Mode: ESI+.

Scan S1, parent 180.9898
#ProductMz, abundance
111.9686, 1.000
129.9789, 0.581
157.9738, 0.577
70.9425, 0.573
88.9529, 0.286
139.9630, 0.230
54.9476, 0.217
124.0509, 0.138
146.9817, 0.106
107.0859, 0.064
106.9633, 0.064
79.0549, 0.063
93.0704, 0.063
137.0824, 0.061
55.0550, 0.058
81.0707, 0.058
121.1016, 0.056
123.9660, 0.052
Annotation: Likely inorganic or metal-containing ion. Estimated probability 0.80. It comes off at 0.1 min.

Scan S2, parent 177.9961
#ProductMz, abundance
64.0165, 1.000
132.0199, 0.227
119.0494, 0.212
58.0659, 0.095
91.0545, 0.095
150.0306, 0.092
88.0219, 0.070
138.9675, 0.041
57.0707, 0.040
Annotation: No confident formula. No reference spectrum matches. It comes off at 0.7 min.

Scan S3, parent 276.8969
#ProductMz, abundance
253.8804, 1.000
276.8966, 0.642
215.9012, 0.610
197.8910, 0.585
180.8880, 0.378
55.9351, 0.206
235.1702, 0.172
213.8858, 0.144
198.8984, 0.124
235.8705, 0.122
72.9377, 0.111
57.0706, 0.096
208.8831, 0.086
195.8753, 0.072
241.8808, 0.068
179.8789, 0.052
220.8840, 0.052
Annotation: Likely inorganic or metal-containing ion. Estimated probability 0.80. It comes off at 0.0 min.

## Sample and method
Organism: Homo sapiens
Study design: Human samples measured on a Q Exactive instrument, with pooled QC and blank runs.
Method: Q Exactive
Title: data grenoble-08-06-2020-blabla
Tags: chu
